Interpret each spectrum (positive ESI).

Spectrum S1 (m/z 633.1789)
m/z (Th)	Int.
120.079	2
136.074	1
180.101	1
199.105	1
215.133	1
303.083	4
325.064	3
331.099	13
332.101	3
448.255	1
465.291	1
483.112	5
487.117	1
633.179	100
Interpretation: Formula: undetermined. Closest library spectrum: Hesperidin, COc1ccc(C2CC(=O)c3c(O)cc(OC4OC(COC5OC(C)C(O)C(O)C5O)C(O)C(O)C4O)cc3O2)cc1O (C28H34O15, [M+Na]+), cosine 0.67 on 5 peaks; too weak to name it. Observed at 3.5 min.

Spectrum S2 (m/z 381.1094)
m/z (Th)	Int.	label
168.055	16
169.061	7
184.075	10	C12H10NO+
194.059	8	C13H8NO+
196.074	26	C13H10NO+
222.053	10	C14H8NO2+
240.064	88	C14H10NO3+
241.068	20
244.057	7	C13H10NO4+
271.046	7
304.026	100	C14H10NO5S+
305.030	14
306.026	8
321.054	20
Interpretation: Ion C17H21N2O6S+, likely [M+H]+ of C17H20N2O6S; structure open. Class: Benzene and substituted derivatives. Estimated probability 0.78. Observed at 3.8 min.
Candidates for C17H20N2O6S [M+H]+, with the chance of each: 0.31 3-(3-hydroxybutylamino)-4-phenoxy-5-sulfamoylbenzoic acid, CC(O)CCNc1cc(C(=O)O)cc(S(N)(=O)=O)c1Oc1ccccc1; 0.69 other

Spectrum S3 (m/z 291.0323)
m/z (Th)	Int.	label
107.047	5	C7H7O+
117.068	5	C9H9+
145.063	18	C10H9O+
155.059	7
158.975	100	C7H5Cl2+
159.978	7
160.971	56
Interpretation: Tentative composition C16H13Cl2O+. Estimated probability 0.89. Observed at 4.2 min.

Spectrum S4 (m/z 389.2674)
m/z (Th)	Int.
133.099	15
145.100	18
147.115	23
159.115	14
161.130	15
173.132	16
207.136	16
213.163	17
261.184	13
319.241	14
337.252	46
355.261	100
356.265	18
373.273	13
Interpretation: Ion formula C24H37O4+; adduct and structure open. Observed at 4.2 min.

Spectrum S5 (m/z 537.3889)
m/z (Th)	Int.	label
129.101	17	C6H13N2O+
130.085	12	C6H12NO2+
147.112	24	C6H15N2O2+
319.244	12	C17H35O5+
337.253	26
411.221	11
447.242	12
483.358	50
484.362	24
501.368	35
502.369	13
519.378	25	C30H51N2O5+
520.381	13	C30H52N2O5+•
537.389	100	C30H53N2O6+ precursor
Interpretation: Ion formula C30H53N2O6+; adduct and structure open. Class: Steroids and steroid derivatives. Estimated probability 1.00. Observed at 4.3 min.

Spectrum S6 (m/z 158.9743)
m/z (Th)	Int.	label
72.983	7	C3H2Cl+
89.037	49	C7H5+
90.040	7
96.982	5
98.998	26	C5H4Cl+
122.998	92	C7H4Cl+
124.005	41
124.995	19
132.959	19	C5H3Cl2+
134.956	6
144.096	4
158.974	100	C7H5Cl2+ precursor
Interpretation: Tentative composition C7H5Cl2+. Estimated probability 0.52. Observed at 4.6 min.
Candidates for C7H6Cl2O [M+H-H2O]+, with the chance of each: 0.22 2,4-Dichlorobenzyl alcohol, OCc1ccc(Cl)cc1Cl; 0.04 (2,6-dichlorophenyl)methanol, OCc1c(Cl)cccc1Cl; 0.74 other

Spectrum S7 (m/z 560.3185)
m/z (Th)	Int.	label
142.935	7
152.029	2	C5H7NNaO3+
171.088	2
227.075	2	C7H15O8+
275.037	2	C11H10NNaO6+•
359.180	1
376.202	2
413.265	14
414.262	3	C25H36NO4+
429.333	1
431.290	2
542.308	10
543.312	5
560.317	100	C29H47NNaO8+ precursor
Interpretation: [M+Na]+ of C29H47NO8; probably Glu-CA, CC(CCC(=O)NC(CCC(=O)O)C(=O)O)C1CCC2C3C(O)CC4CC(O)CCC4(C)C3CC(O)C12C or a near isomer. Class: Steroids and steroid derivatives. Estimated probability 0.84. Observed at 4.7 min.
Candidates for C29H47NO8 [M+Na]+, with the chance of each: 0.20 Glu-CA, CC(CCC(=O)NC(CCC(=O)O)C(=O)O)C1CCC2C3C(O)CC4CC(O)CCC4(C)C3CC(O)C12C; 0.04 CC(CCC(=O)O)C1CCC2C3C(O)CC4CC(OC(=O)CCC(N)C(=O)O)CCC4(C)C3CC(O)C12C; 0.04 CC(CCC(=O)NC(CCC(=O)O)C(=O)O)C1C(O)CC2C3C(O)CC4CC(O)CCC4(C)C3CCC21C (in silico); 0.72 other

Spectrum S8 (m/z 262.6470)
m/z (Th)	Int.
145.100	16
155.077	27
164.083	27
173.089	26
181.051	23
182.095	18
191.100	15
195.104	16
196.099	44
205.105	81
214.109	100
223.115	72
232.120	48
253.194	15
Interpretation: Formula: undetermined. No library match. Observed at 4.8 min.

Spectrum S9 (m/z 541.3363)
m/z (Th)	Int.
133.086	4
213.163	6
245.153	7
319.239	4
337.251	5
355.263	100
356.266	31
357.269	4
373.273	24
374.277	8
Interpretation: Ion C29H49O9+, likely [M+H]+ of C29H48O9; structure open. Much of the strong signal is not assigned to this ion. Observed at 4.9 min.

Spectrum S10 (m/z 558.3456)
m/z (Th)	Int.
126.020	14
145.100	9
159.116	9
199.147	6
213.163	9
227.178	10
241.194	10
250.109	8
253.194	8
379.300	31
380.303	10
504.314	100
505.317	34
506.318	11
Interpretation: Ion C29H52NO7S+, likely [M+H]+ of C29H51NO7S; structure open. Observed at 5.0 min.

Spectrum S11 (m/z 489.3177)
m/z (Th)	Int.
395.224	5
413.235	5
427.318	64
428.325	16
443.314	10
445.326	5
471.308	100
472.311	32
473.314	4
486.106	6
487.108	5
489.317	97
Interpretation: Tentative composition C27H46NaO6+. This ion alone may not settle the call. Observed at 5.4 min.

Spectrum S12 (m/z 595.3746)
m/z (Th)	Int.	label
159.091	18	C10H11N2+
188.069	100	C11H10NO2+
189.074	18
205.096	76	C11H13N2O2+
206.099	12
303.171	11	C22H23O+
308.125	59	C19H18NO3+
319.242	36	C17H35O5+
337.253	80
338.254	27
541.341	47	C35H45N2O3+
542.346	25
555.266	34
573.279	21
Interpretation: [M+H]+ of C35H50N2O6; best candidate, uncertain: Trp-CA, CC(CCC(=O)NC(Cc1c[nH]c2ccccc12)C(=O)O)C1CCC2C3C(O)CC4CC(O)CCC4(C)C3CC(O)C12C. Class: Steroids and steroid derivatives. Estimated probability 0.67. Observed at 5.5 min.
Candidates for C35H50N2O6 [M+H]+, with the chance of each: 0.67 Trp-CA, CC(CCC(=O)NC(Cc1c[nH]c2ccccc12)C(=O)O)C1CCC2C3C(O)CC4CC(O)CCC4(C)C3CC(O)C12C; 0.33 other

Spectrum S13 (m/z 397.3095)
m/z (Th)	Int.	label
95.083	16
107.085	20	C8H11+
119.085	23	C9H11+
133.100	17	C10H13+
135.115	15	C10H15+
145.101	36	C11H13+
147.115	27	C11H15+
159.115	44	C12H15+
161.129	18
199.148	19	C15H19+
213.161	21	C16H21+
289.214	19	C19H29O2+
303.229	15	C20H31O2+
397.308	100	C27H41O2+ precursor
Interpretation: Ion C27H41O2+, likely [M+H-2H2O]+ of C27H44O4; structure open. Class: Steroids and steroid derivatives. Estimated probability 0.77. Observed at 6.0 min.

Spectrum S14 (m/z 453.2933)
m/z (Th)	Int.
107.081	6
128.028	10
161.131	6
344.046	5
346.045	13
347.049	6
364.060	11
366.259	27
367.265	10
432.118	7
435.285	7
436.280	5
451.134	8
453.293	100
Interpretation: Ion formula C22H42N2NaO6+; adduct and structure open. This scan alone may not settle the call. Observed at 6.4 min.

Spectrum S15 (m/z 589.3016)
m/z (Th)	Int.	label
180.101	53	C10H14NO2+
181.104	7
299.138	100
300.139	17
301.152	19	C17H21N2O3+
303.169	18
304.173	4
464.218	11	C31H30NO3+
Interpretation: [M+H]+ of C33H40N4O6; a weak lead is C=CC1=C(C)C(Cc2[nH]c(Cc3[nH]c(C=C4NC(=O)C(C)=C4CC)c(C)c3CCC(=O)O)c(CCC(=O)O)c2C)NC1=O or something close to it. Class: Tetrapyrroles and derivatives. Estimated probability 0.51. Observed at 6.8 min.

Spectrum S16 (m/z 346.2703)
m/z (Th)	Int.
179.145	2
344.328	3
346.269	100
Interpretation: Ion formula C20H37NNaO2+; adduct and structure open. This ion alone may not settle the call. Observed at 7.1 min.

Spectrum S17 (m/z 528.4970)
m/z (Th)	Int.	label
81.070	11	C6H9+
184.887	20
226.251	8	C15H32N+
238.252	32	C16H32N+
252.267	15	C17H34N+
254.249	9
256.261	42	C16H34NO+
257.267	9
270.276	29	C17H36NO+
274.272	9	C16H36NO2+
492.474	33	C32H62NO2+
493.483	11
510.488	100
511.491	42
Interpretation: Ion formula C32H66NO4+; adduct and structure open. Class: Sphingolipids. Estimated probability 0.99. Observed at 9.5 min.

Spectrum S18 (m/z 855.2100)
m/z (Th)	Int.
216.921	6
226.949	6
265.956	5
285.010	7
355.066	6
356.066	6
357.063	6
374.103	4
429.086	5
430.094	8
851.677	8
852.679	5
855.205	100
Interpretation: Likely siloxane background ion. This scan alone may not settle the call. Estimated probability 0.93. Observed at 10.2 min.

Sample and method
Organism or sample type: Homo sapiens
Acquired on: maXis
Study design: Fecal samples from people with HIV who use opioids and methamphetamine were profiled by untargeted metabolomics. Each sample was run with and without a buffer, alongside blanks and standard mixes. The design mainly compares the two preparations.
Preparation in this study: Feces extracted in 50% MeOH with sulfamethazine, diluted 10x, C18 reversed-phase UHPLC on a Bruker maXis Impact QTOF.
Material: feces
Extract: 50% methanol
Method: C18 RP-UHPLC, Bruker maXis Impact
Treatment: no buffer
Clinical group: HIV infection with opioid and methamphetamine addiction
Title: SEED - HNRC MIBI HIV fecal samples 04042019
Keywords: CMI, SEED, HIV, fecal, Human
